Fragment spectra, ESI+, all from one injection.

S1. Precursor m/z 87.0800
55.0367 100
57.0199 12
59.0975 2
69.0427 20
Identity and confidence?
Composition C5H11O+; not identified further. A better scan would help confirm this. Some main peaks are unassigned, so the spectrum may be mixed. Retention time: 811 s.

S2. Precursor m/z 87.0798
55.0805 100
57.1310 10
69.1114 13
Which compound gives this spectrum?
Ion formula probably C5H11O+. A better scan would help confirm this. Some main peaks are unassigned, so the spectrum may be mixed. Retention time: 803 s.

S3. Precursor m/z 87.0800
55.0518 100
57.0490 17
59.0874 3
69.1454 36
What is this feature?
Composition C5H11O+; not identified further. A better scan would help confirm this. Some main peaks are unassigned, so the spectrum may be mixed. Retention time: 830 s.

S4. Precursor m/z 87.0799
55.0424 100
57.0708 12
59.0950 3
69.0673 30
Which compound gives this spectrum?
Composition C5H11O+; not identified further. A better scan would help confirm this. Some main peaks are unassigned, so the spectrum may be mixed. Retention time: 826 s.

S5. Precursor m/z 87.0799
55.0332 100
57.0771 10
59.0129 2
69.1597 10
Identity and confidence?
Ion formula probably C5H11O+. A better scan would help confirm this. Some main peaks are unassigned, so the spectrum may be mixed. Retention time: 733 s.

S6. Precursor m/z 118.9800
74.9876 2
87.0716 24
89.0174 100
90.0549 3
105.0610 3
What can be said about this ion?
Reads as inorganic or metal-containing ion. A better scan would help confirm this. (p = 0.78). Retention time: 757 s.

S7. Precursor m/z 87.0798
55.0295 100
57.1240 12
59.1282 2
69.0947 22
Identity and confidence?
Ion formula probably C5H11O+. A better scan would help confirm this. Some main peaks are unassigned, so the spectrum may be mixed. Retention time: 810 s.

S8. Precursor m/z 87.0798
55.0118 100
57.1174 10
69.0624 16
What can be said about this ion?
Ion formula probably C5H11O+. A better scan would help confirm this. Some main peaks are unassigned, so the spectrum may be mixed. Retention time: 812 s.

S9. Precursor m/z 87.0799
55.0534 100 C4H7+ (loss of CH4O)
57.1257 10
69.0587 27
Identity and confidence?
Ion formula probably C5H11O+. (p = 0.68). Retention time: 823 s.
Structure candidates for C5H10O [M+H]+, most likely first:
  2-methylbutanal, CCC(C)C=O (0.25)
  3-Pentanone, CCC(=O)CC (0.03)
  other (0.72)

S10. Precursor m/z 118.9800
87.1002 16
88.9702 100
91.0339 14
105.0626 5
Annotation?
Reads as inorganic or metal-containing ion. A better scan would help confirm this. (p = 0.78). Retention time: 793 s.

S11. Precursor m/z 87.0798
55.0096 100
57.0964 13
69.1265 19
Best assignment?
Ion formula probably C5H11O+. A better scan would help confirm this. Some main peaks are unassigned, so the spectrum may be mixed. Retention time: 809 s.

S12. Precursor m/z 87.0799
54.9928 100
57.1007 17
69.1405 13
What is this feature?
Ion formula probably C5H11O+. A better scan would help confirm this. Some main peaks are unassigned, so the spectrum may be mixed. Retention time: 740 s.

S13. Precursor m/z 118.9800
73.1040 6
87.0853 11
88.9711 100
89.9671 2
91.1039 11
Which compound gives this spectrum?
Reads as inorganic or metal-containing ion. A better scan would help confirm this. (p = 0.78). Retention time: 831 s.

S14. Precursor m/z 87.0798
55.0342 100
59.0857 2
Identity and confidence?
Ion formula probably C5H11O+. A better scan would help confirm this. Some main peaks are unassigned, so the spectrum may be mixed. Retention time: 804 s.

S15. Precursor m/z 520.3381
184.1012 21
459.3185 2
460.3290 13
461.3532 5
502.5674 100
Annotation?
Ion formula probably C26H51NO7P+. A better scan would help confirm this. Some main peaks are unassigned, so the spectrum may be mixed. Retention time: 743 s.

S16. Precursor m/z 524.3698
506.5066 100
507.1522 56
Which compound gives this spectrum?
Ion formula probably C26H55NO7P+. A better scan would help confirm this. Some main peaks are unassigned, so the spectrum may be mixed. Retention time: 770 s.

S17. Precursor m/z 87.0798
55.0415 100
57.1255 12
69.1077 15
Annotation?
Ion formula probably C5H11O+. A better scan would help confirm this. Some main peaks are unassigned, so the spectrum may be mixed. Retention time: 805 s.

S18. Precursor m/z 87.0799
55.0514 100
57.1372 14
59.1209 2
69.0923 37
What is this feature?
Ion formula probably C5H11O+. A better scan would help confirm this. Some main peaks are unassigned, so the spectrum may be mixed. Retention time: 822 s.

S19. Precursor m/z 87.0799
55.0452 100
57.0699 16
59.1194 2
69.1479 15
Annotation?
Composition C5H11O+; not identified further. A better scan would help confirm this. Some main peaks are unassigned, so the spectrum may be mixed. Retention time: 800 s.

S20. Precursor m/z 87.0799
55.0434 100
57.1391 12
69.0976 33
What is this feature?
Composition C5H11O+; not identified further. A better scan would help confirm this. Some main peaks are unassigned, so the spectrum may be mixed. Retention time: 828 s.

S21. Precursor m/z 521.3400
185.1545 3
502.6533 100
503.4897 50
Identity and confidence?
Ion formula probably C26H51NO7P+. The selected precursor is its M+1 isotope peak. Retention time: 739 s.

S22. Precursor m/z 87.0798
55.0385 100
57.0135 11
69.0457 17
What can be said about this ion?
Ion formula probably C5H11O+. A better scan would help confirm this. Some main peaks are unassigned, so the spectrum may be mixed. Retention time: 807 s.

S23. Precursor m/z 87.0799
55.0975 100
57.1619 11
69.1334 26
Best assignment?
Composition C5H11O+; not identified further. A better scan would help confirm this. Some main peaks are unassigned, so the spectrum may be mixed. Retention time: 813 s.

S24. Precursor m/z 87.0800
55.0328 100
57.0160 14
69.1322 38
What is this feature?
Composition C5H11O+; not identified further. A better scan would help confirm this. Some main peaks are unassigned, so the spectrum may be mixed. Retention time: 829 s.

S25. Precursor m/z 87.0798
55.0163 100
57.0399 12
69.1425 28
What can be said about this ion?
Ion formula probably C5H11O+. A better scan would help confirm this. Some main peaks are unassigned, so the spectrum may be mixed. Retention time: 818 s.

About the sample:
Source: Homo sapiens
Acquired on: LTQ Orbitrap Velos (Thermo Scientific)
Preparation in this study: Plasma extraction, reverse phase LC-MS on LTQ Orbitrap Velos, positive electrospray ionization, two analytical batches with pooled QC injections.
Sample: material: maternal plasma
Study: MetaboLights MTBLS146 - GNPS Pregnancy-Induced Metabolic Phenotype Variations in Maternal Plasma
Tags: Homo sapiens
